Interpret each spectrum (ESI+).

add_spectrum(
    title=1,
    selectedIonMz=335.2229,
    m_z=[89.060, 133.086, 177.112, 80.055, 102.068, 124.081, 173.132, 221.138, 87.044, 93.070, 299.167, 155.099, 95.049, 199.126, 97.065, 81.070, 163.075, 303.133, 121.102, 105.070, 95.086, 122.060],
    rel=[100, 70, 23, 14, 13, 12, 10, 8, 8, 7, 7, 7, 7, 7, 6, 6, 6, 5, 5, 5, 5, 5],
    label=["", "", "", "", "", "", "C13H17+", "", "C4H7O2+", "C7H9+", "", "", "C6H7O+", "", "C6H9O+", "C6H9+", "C10H11O2+", "", "", "C8H9+", "C7H11+", ""]
)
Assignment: Ion formula probably C20H31O4+. (p = 0.80). Retention 276 s.

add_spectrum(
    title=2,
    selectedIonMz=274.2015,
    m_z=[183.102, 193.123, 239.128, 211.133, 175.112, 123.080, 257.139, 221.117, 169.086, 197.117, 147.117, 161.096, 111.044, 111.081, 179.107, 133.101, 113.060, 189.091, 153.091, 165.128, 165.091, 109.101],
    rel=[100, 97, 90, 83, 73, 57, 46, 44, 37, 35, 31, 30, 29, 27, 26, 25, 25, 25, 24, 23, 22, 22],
    label=["", "C12H17O2+", "", "C12H19O3+", "C12H15O+", "", "", "", "", "C11H17O3+", "C11H15+", "C11H13O+", "C6H7O2+", "C7H11O+", "C11H15O2+", "", "C6H9O2+", "", "", "C11H17O+", "", "C8H13+"]
)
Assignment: Composition C14H28NO4+; not identified further. (p = 0.92). Retention 279 s.

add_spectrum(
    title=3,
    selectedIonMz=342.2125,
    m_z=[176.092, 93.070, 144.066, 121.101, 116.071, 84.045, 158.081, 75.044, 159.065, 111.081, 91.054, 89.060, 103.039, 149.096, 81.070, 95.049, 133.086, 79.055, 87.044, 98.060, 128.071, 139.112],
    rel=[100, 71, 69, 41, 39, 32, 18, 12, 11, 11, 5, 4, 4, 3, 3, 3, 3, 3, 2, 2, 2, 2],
    label=["C7H14NO4+", "C7H9+", "C6H10NO3+", "", "C5H10NO2+", "C4H6NO+", "C7H12NO3+", "C3H7O2+", "C7H11O4+", "C7H11O+", "C7H7+", "C4H9O2+", "", "", "", "", "", "", "", "", "", ""]
)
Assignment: Ion formula probably C14H32NO8+. This ion alone may not settle the call. (p = 0.87). Retention 281 s.

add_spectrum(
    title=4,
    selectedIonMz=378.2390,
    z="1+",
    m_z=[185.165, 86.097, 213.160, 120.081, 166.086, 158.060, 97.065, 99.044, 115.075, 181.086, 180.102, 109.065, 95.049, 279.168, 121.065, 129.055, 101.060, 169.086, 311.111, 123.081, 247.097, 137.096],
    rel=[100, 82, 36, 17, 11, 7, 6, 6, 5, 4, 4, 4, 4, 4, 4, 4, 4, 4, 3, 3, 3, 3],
    label=["C10H21N2O+", "C5H12N+", "C11H21N2O2+", "C8H10N+", "C9H12NO2+", "C10H8NO+", "C6H9O+", "C5H7O2+", "C6H11O2+", "C10H13O3+", "C10H14NO2+", "C7H9O+", "", "", "", "", "", "", "", "", "", ""]
)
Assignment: Tentatively Ile-Val-Phe, CCC(C)C(N)C(=O)NC(C(=O)NC(Cc1ccccc1)C(=O)O)C(C)C or a related isomer (C20H31N3O4, [M+H]+). Likely class: Polypeptides. (p = 0.52). Retention 282 s.
Chance of each structure for C20H31N3O4 [M+H]+: Ile-Val-Phe, CCC(C)C(N)C(=O)NC(C(=O)NC(Cc1ccccc1)C(=O)O)C(C)C: 12% | Leu-Val-Phe, CC(C)CC(N)C(=O)NC(C(=O)NC(Cc1ccccc1)C(=O)O)C(C)C: 10% | Val-Leu-Phe, CC(C)CC(NC(=O)C(N)C(C)C)C(=O)NC(Cc1ccccc1)C(=O)O: 7% | Val-Ile-Phe, CCC(C)C(NC(=O)C(N)C(C)C)C(=O)NC(Cc1ccccc1)C(=O)O: 6% | none of these: 65%

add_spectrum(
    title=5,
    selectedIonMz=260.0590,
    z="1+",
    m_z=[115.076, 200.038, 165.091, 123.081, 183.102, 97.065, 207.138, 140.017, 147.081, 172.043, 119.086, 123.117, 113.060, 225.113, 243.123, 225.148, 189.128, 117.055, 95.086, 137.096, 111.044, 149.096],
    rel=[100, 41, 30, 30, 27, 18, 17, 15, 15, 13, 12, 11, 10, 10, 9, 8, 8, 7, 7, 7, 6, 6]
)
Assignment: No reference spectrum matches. Tentative formulas, best first: C10H14NO5S+ (score 0.46, explains 66%). Neutral losses: C2H4O2 to 200.038. Small ions: 165.091 C10H13O2+, 119.086 C9H11+, 117.055 C5H9O3+, 115.076 C6H11O2+, 113.060 C6H9O2+, 111.044 C6H7O2+, 97.065 C6H9O+, 95.086 C7H11+. Retention 288 s.

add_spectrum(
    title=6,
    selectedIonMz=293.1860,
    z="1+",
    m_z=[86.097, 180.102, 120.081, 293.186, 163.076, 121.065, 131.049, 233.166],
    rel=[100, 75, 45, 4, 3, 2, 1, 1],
    label=["C5H12N+", "C10H14NO2+", "C8H10N+", "C16H25N2O3+ precursor", "", "", "", ""]
)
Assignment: [M+H]+ of C16H24N2O3; probably COC(=O)C(Cc1ccccc1)NC(=O)C(N)CC(C)C or a near isomer. Likely class: Carboxylic acids and derivatives. (p = 0.70). Retention 293 s.
Chance of each structure for C16H24N2O3 [M+H]+: COC(=O)C(Cc1ccccc1)NC(=O)C(N)CC(C)C: 70% | none of these: 30%

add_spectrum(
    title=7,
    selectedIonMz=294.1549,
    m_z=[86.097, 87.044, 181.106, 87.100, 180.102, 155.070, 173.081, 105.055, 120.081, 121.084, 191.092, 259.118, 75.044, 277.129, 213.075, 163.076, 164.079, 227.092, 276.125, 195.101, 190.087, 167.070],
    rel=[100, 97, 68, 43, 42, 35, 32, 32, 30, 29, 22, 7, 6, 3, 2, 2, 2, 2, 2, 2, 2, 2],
    label=["C5H12N+", "C4H7O2+", "", "", "C10H14NO2+", "C8H11O3+", "C8H13O4+", "C4H9O3+", "C8H10N+", "", "C8H15O5+", "C12H19O6+", "C3H7O2+", "", "", "", "", "", "", "", "", ""]
)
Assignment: Ion formula probably C12H24NO7+. (p = 0.84). Retention 295 s.
Chance of each structure for C12H20O7 [M+NH4]+: 3R-[3R-(3R-Hydroxybutyryloxy)-butyryloxy)buteric acid, CC(O)CC(=O)OC(C)CC(=O)OC(C)CC(=O)O: 30% | none of these: 70%

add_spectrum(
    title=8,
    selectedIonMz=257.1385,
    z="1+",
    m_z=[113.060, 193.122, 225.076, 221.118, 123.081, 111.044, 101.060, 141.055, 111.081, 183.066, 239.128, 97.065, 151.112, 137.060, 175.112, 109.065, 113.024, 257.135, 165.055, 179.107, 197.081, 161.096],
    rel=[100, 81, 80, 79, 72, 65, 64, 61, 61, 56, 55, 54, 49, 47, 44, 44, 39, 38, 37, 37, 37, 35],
    label=["C6H9O2+", "C12H17O2+", "", "C13H17O3+", "", "C6H7O2+", "C5H9O2+", "C7H9O3+", "C7H11O+", "C9H11O4+", "C13H19O4+", "C6H9O+", "C10H15O+", "C8H9O2+", "C12H15O+", "C7H9O+", "C5H5O3+", "", "", "C11H15O2+", "C10H13O4+", "C11H13O+"]
)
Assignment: Ion C13H21O5+, likely [M+H]+ of C13H20O5; structure open. (p = 0.86). Retention 300 s.

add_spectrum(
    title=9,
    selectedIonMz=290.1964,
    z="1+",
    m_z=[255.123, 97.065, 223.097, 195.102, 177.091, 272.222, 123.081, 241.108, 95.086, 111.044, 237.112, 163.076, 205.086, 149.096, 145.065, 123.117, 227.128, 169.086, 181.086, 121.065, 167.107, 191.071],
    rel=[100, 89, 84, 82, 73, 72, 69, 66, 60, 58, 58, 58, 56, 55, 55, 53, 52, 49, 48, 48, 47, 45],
    label=["", "C6H9O+", "", "C11H15O3+", "C11H13O2+", "", "", "", "C7H11+", "C6H7O2+", "", "", "", "C10H13O+", "C10H9O+", "C9H15+", "C12H19O4+", "", "", "C8H9O+", "", ""]
)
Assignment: Composition C14H28NO5+; not identified further. This ion alone may not settle the call. (p = 0.97). Retention 301 s.

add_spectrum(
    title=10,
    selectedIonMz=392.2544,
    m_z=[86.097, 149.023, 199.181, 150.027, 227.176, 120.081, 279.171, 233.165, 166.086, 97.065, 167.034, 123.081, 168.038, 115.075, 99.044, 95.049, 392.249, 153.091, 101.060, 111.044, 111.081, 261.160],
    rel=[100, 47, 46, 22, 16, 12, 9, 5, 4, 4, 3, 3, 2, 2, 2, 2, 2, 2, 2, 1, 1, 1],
    label=["C5H12N+", "C8H5O3+", "C11H23N2O+", "", "C12H23N2O2+", "C8H10N+", "C15H23N2O3+", "C14H21N2O+", "C9H12NO2+", "", "", "", "", "", "", "", "", "", "", "", "", ""]
)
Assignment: Tentatively Leu-Leu-Phe, CC(C)CC(N)C(=O)NC(CC(C)C)C(=O)NC(Cc1ccccc1)C(=O)O or a related isomer (C21H33N3O4, [M+H]+). Likely class: Polypeptides. (p = 0.52). Retention 302 s.
Chance of each structure for C21H33N3O4 [M+H]+: Leu-Leu-Phe, CC(C)CC(N)C(=O)NC(CC(C)C)C(=O)NC(Cc1ccccc1)C(=O)O: 23% | Leu-Ile-Phe, CCC(C)C(NC(=O)C(N)CC(C)C)C(=O)NC(Cc1ccccc1)C(=O)O: 10% | Ile-Leu-Phe, CCC(C)C(N)C(=O)NC(CC(C)C)C(=O)NC(Cc1ccccc1)C(=O)O: 6% | Ile-Ile-Phe, CCC(C)C(N)C(=O)NC(C(=O)NC(Cc1ccccc1)C(=O)O)C(C)CC: 6% | none of these: 55%

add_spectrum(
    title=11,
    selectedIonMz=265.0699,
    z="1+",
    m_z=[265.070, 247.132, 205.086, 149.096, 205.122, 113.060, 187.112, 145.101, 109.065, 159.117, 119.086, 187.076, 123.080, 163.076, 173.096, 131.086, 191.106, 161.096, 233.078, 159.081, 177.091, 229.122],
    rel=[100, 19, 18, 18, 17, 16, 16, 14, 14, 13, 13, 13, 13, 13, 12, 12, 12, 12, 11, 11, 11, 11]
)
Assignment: Composition C12H10N4NaO2+; not identified further. This ion alone may not settle the call. Retention 307 s.

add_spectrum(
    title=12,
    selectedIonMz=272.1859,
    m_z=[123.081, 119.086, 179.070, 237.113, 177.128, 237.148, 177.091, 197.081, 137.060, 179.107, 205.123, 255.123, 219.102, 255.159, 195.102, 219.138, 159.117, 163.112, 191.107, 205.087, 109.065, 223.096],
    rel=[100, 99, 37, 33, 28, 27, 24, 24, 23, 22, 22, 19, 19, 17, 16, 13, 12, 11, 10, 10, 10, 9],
    label=["", "C9H11+", "", "", "C12H17O+", "C14H21O3+", "C11H13O2+", "", "C8H9O2+", "C11H15O2+", "C13H17O2+", "", "", "C14H23O4+", "C11H15O3+", "C14H19O2+", "C12H15+", "C11H15O+", "C12H15O2+", "", "C7H9O+", ""]
)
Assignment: Ion formula probably C14H26NO4+. (p = 0.85). Retention 312 s.

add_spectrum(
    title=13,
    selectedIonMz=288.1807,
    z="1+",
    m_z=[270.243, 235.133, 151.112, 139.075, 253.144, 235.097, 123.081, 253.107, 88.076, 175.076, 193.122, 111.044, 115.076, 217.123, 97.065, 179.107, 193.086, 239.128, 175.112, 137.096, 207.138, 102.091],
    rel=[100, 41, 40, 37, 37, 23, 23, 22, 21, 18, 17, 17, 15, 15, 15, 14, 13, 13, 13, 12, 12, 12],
    label=["", "C14H19O3+", "C10H15O+", "C8H11O2+", "C14H21O4+", "", "", "", "C4H10NO+", "C11H11O2+", "C12H17O2+", "C6H7O2+", "C6H11O2+", "C14H17O2+", "C6H9O+", "C11H15O2+", "C11H13O3+", "C13H19O4+", "C12H15O+", "", "C13H19O2+", "C5H12NO+"]
)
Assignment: Ion formula probably C14H26NO5+. (p = 0.85). Retention 313 s.

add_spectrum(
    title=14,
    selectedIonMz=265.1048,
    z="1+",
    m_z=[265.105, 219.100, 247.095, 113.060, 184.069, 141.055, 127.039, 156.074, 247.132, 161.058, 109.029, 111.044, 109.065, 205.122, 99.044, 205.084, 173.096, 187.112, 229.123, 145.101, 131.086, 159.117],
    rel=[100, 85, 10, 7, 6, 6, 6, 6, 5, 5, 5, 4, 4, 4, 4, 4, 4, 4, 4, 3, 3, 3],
    label=["C12H18NaO5+ precursor", "C11H16NaO3+", "C12H16NaO4+", "C6H9O2+", "", "C7H9O3+", "C6H7O3+", "", "", "C8H10NaO2+", "C6H5O2+", "C6H7O2+", "C7H9O+", "", "C5H7O2+", "C10H14NaO3+", "C12H13O+", "", "", "C11H13+", "", ""]
)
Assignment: Ion C12H18NaO5+, likely [M+Na]+ of C12H18O5; structure open. (p = 0.75). Retention 313 s.

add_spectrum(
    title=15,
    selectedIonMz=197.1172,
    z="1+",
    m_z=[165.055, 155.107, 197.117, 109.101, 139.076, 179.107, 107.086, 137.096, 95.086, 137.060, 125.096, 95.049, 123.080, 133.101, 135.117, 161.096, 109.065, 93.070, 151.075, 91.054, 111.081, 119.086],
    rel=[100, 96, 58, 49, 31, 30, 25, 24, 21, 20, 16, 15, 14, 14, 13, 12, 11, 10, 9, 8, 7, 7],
    label=["", "C9H15O2+", "C11H17O3+ precursor", "C8H13+", "C8H11O2+", "C11H15O2+", "C8H11+", "", "C7H11+", "C8H9O2+", "C8H13O+", "C6H7O+", "", "", "C10H15+", "C11H13O+", "C7H9O+", "C7H9+", "C9H11O2+", "C7H7+", "C7H11O+", "C9H11+"]
)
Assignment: Ion C11H17O3+, likely [M+H]+ of C11H16O3; structure open. (p = 0.83). Retention 314 s.

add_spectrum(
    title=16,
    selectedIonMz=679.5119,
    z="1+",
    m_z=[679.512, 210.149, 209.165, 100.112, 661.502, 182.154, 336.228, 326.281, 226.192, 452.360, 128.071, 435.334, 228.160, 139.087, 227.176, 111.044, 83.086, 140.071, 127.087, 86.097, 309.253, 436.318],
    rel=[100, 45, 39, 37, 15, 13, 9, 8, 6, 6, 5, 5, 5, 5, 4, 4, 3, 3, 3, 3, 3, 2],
    label=["C36H67N6O6+ precursor", "C12H20NO2+", "C12H21N2O+", "C6H14N+", "C36H65N6O5+", "C11H20NO+", "C18H30N3O3+", "C18H36N3O2+", "C12H24N3O+", "C24H46N5O3+", "C6H10NO2+", "C24H43N4O3+", "C12H22NO3+", "C7H11N2O+", "C12H23N2O2+", "C6H7O2+", "C6H11+", "C7H10NO2+", "C6H11N2O+", "C5H12N+", "C18H33N2O2+", "C24H42N3O4+"]
)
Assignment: Tentatively O=C1CCCCC(=O)NCCCCCCNC(=O)CCCCC(=O)NCCCCCCNC(=O)CCCCC(=O)NCCCCCCN1 or a related isomer (C36H66N6O6, [M+H]+). Likely class: Lactams. (p = 0.51). Retention 314 s.
Chance of each structure for C36H66N6O6 [M+H]+: O=C1CCCCC(=O)NCCCCCCNC(=O)CCCCC(=O)NCCCCCCNC(=O)CCCCC(=O)NCCCCCCN1: 35% | none of these: 65%

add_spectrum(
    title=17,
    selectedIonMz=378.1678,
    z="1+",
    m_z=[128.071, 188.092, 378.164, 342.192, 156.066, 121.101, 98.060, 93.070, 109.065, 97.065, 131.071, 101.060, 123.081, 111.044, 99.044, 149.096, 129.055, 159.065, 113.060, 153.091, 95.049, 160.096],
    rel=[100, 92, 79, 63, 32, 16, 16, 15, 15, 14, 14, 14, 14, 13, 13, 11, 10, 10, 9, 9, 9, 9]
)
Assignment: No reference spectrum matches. Formula: undetermined. Neutral losses: HCl to 342.192. Small ions: 159.065 C7H11O4+, 156.066 C7H10NO3+, 153.091 C9H13O2+, 149.096 C10H13O+, 131.071 C6H11O3+, 129.055 C6H9O3+, 128.071 C6H10NO2+, 113.060 C6H9O2+, 111.044 C6H7O2+, 109.065 C7H9O+, 101.060 C5H9O2+, 99.044 C5H7O2+, 98.060 C5H8NO+, 97.065 C6H9O+, 95.049 C6H7O+, 93.070 C7H9+. Retention 314 s.

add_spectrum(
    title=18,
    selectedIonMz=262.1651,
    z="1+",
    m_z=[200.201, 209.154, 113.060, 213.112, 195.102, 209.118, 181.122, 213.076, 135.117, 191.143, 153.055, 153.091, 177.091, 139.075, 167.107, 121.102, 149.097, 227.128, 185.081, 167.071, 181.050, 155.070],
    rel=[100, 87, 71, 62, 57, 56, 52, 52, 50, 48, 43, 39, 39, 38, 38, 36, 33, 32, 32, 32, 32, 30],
    label=["", "", "C6H9O2+", "C11H17O4+", "C11H15O3+", "C12H17O3+", "C11H17O2+", "", "C10H15+", "", "", "C9H13O2+", "C11H13O2+", "C8H11O2+", "C10H15O2+", "", "C10H13O+", "C12H19O4+", "C9H13O4+", "C9H11O3+", "", ""]
)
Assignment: Ion C12H24NO5+, likely [M+NH4]+ of C12H20O5; structure open. (p = 0.96). Retention 321 s.

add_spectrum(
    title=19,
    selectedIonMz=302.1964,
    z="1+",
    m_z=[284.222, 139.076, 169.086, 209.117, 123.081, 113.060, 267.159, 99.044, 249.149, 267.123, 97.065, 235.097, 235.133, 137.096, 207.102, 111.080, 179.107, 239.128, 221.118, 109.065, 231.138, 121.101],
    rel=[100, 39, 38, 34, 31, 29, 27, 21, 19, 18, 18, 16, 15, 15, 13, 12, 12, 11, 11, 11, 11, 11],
    label=["", "C8H11O2+", "C9H13O3+", "C12H17O3+", "", "C6H9O2+", "C15H23O4+", "C5H7O2+", "C15H21O3+", "", "C6H9O+", "", "C14H19O3+", "", "C12H15O3+", "C7H11O+", "", "C13H19O4+", "C13H17O3+", "C7H9O+", "C15H19O2+", ""]
)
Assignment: Ion C15H28NO5+, likely [M+NH4]+ of C15H24O5; structure open. (p = 0.95). Retention 324 s.

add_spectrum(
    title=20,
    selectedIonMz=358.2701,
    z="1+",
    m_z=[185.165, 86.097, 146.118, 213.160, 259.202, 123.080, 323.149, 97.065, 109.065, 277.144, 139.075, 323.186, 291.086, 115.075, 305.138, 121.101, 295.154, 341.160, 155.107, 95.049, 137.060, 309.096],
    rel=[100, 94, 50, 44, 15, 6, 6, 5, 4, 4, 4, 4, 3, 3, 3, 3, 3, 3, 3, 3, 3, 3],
    label=["C10H21N2O+", "C5H12N+", "C7H16NO2+", "C11H21N2O2+", "C13H27N2O3+", "", "", "C6H9O+", "", "", "", "", "", "", "", "", "", "", "", "", "", ""]
)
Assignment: Tentatively Leu-Leu-Ile, CCC(C)C(NC(=O)C(CC(C)C)NC(=O)C(N)CC(C)C)C(=O)O or a related isomer (C18H35N3O4, [M+H]+). Likely class: Polypeptides. (p = 0.50). Retention 325 s.

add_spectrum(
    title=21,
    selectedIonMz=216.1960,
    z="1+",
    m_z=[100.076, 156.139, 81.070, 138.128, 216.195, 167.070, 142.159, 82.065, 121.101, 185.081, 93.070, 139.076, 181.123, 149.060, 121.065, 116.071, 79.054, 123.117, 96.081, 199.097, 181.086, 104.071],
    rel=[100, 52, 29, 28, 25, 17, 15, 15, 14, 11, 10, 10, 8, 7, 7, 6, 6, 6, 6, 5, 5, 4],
    label=["C5H10NO+", "C9H18NO+", "C6H9+", "C9H16N+", "C12H26NO2+ precursor", "", "C9H20N+", "C5H8N+", "", "", "C7H9+", "", "", "", "", "C5H10NO2+", "C6H7+", "C9H15+", "C6H10N+", "", "", "C4H10NO2+"]
)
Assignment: Ion C12H26NO2+, likely [M+H]+ of C12H25NO2; structure open. (p = 0.74). Retention 326 s.

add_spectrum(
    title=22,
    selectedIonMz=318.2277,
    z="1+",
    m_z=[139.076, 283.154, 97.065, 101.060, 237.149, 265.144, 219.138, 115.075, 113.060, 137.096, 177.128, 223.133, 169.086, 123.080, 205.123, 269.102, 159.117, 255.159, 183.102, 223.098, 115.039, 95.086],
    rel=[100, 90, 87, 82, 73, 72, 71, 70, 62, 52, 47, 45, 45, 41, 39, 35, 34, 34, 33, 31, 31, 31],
    label=["C8H11O2+", "", "C6H9O+", "C5H9O2+", "C14H21O3+", "", "C14H19O2+", "C6H11O2+", "C6H9O2+", "", "", "C13H19O3+", "C9H13O3+", "", "C13H17O2+", "", "C12H15+", "C14H23O4+", "", "", "C5H7O3+", "C7H11+"]
)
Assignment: Ion formula probably C16H32NO5+. (p = 0.57). Retention 329 s.

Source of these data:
Source: Pseudo-nitzschia cuspidata
Mass spectrometer: Q Exactive
Treatment: jasmonic acid
Method: Q Exactive
Dataset: 220420 PcuspJA EnvMetabOrbi
Accession: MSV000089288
